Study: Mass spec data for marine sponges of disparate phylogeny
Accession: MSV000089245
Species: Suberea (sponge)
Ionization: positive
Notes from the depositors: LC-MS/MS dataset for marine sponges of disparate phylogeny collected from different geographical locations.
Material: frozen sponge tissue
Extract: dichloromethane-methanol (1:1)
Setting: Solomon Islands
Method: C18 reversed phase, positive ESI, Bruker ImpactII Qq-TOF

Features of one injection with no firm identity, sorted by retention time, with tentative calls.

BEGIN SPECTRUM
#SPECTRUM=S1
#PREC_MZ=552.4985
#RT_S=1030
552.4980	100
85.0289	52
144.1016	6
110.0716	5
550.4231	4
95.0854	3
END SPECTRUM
Ranked ion formulas (unconfirmed): C34H66NO4+ (57% of fragment height). If C34H66NO4+: assigned ions: 144.1016 C7H14NO2+, 95.0854 C7H11+, 85.0289 C4H5O2+. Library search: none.

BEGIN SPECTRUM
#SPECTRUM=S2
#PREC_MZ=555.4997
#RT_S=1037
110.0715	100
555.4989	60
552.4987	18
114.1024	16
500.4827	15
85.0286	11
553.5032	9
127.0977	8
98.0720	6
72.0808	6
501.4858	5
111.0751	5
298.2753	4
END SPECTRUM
By mass alone: 127.0977 C5H11N4+, 114.1024 C5H12N3+, 110.0715 C5H8N3+, 85.0286 C4H5O2+, 72.0808 C4H10N+. Often a marker: 110.0715 (histidine immonium); isomers are possible. No formula scored well. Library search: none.

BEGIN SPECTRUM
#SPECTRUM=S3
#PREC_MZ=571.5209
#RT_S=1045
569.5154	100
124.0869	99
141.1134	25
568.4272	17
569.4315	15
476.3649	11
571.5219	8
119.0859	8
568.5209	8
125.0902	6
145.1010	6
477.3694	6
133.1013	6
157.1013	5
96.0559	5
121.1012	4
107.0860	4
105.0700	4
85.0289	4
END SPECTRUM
By mass alone: 145.1010 C11H13+, 141.1134 C6H13N4+, 133.1013 C10H13+, 124.0869 C6H10N3+, 119.0859 C9H11+. No formula scored well. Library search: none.

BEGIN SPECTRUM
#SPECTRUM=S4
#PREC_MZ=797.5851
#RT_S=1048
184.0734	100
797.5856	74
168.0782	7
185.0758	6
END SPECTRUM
Tentative composition C45H83NO8P+.

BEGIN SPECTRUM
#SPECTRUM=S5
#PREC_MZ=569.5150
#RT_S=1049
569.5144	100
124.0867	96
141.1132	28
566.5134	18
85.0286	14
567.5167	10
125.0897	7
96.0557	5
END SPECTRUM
Tentative composition C36H65N4O+.
Peaks:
- 96.0557 = C4H6N3+
- 124.0867 = C6H10N3+
- 141.1132 = C6H13N4+
- 569.5144 = C36H65N4O+ (precursor)

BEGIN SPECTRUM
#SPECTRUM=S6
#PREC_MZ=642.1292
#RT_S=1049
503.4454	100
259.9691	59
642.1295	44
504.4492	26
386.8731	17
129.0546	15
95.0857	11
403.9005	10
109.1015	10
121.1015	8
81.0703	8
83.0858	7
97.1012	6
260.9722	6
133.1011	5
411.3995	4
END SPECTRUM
By mass alone: 121.1015 C9H13+, 109.1015 C8H13+, 97.1012 C7H13+, 95.0857 C7H11+, 83.0858 C6H11+, 81.0703 C6H9+. No formula scored well. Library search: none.

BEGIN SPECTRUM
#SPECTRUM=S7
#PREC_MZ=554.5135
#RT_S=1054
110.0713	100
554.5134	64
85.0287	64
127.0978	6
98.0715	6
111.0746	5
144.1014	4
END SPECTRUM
Tentative composition C34H68NO4+.

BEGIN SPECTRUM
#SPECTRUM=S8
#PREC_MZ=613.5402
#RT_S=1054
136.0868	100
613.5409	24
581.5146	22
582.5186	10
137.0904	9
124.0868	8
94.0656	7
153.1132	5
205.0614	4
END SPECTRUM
Neutral losses: CH4O to 581.5146. By mass alone: 136.0868 C7H10N3+, 124.0868 C6H10N3+, 94.0656 C6H8N+. No formula scored well. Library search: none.

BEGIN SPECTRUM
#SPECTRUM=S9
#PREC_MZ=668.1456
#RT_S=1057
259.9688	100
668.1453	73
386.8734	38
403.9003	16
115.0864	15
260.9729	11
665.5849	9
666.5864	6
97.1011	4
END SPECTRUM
Reads as inorganic or metal-containing ion.

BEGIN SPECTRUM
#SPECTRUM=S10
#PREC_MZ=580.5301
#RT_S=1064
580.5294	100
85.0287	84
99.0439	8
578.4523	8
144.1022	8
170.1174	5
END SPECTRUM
Ranked ion formulas (unconfirmed): C36H70NO4+ (86% of fragment height). If C36H70NO4+: fragment formulas: 170.1174 C9H16NO2+, 99.0439 C5H7O2+, 85.0287 C4H5O2+. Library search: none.

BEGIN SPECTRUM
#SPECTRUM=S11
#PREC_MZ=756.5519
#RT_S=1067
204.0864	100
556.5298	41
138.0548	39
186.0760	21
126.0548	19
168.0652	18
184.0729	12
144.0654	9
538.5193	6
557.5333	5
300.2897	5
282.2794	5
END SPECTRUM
Likely formula C42H78NO8P ([M+H]+, ion C42H79NO8P+). A better scan would help confirm this.
Peaks:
- 126.0548 = C6H8NO2+
- 138.0548 = C7H8NO2+
- 144.0654 = C6H10NO3+
- 168.0652 = C8H10NO3+
- 184.0729 = C5H15NO4P+
- 186.0760 = C8H12NO4+
- 204.0864 = C8H14NO5+
- 282.2794 = C18H36NO+
- 300.2897 = C18H38NO2+
- 538.5193 = C34H68NO3+
- 556.5298 = C34H70NO4+

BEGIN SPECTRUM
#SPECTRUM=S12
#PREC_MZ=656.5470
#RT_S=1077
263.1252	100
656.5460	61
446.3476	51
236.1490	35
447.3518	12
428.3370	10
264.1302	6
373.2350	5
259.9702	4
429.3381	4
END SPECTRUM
The ion is C38H74NO7+.

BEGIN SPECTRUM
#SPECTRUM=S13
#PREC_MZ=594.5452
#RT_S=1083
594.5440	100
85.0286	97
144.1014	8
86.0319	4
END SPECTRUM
Ranked ion formulas (unconfirmed): C37H72NO4+ (74% of fragment height). If C37H72NO4+: main product ions: 144.1014 C7H14NO2+, 85.0286 C4H5O2+. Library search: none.

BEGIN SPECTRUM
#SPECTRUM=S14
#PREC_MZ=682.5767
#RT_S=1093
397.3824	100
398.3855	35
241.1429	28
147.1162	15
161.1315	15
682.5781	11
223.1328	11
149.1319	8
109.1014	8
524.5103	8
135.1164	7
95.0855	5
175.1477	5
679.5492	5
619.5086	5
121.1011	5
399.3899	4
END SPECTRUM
By mass alone: 109.1014 C8H13+, 95.0855 C7H11+. No formula scored well. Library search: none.

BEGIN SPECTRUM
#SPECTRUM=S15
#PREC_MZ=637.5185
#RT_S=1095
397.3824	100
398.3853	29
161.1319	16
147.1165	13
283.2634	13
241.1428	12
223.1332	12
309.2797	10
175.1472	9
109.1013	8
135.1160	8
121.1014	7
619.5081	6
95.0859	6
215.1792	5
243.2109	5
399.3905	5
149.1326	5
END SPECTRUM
By mass alone: 121.1014 C9H13+, 109.1013 C8H13+, 95.0859 C7H11+. No formula scored well. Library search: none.

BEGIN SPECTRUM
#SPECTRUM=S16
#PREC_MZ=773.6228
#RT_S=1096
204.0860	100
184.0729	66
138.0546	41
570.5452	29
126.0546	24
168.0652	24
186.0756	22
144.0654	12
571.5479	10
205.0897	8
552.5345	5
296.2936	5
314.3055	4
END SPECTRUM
Neutral losses: C8H13NO5 to 570.5452. By mass alone: 144.0654 C6H10NO3+. No formula scored well. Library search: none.

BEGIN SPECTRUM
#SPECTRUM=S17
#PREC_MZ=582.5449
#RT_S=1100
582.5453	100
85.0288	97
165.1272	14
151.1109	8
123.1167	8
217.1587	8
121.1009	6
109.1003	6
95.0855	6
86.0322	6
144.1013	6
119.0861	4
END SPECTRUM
Tentative composition C36H72NO4+.
Peaks:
- 85.0288 = C4H5O2+
- 95.0855 = C7H11+
- 119.0861 = C9H11+
- 121.1009 = C9H13+
- 123.1167 = C9H15+
- 165.1272 = C11H17O+
- 217.1587 = C15H21O+
- 582.5453 = C36H72NO4+ (precursor)

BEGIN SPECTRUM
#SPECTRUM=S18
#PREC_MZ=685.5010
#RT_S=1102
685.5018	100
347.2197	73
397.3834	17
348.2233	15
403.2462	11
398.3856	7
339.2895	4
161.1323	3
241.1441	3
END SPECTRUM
Tentative composition C40H70NaO7+.
Peaks:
- 161.1323 = C12H17+
- 241.1441 = C13H21O4+
- 347.2197 = C19H32NaO4+
- 403.2462 = C22H36NaO5+
- 685.5018 = C40H70NaO7+ (precursor)

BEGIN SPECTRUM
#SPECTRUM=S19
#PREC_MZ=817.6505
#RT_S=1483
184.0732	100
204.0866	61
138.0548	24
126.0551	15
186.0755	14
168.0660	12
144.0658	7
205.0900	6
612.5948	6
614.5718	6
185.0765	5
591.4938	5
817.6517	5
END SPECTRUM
By mass alone: 168.0660 C8H10NO3+, 144.0658 C6H10NO3+, 126.0551 C6H8NO2+. No formula scored well. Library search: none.
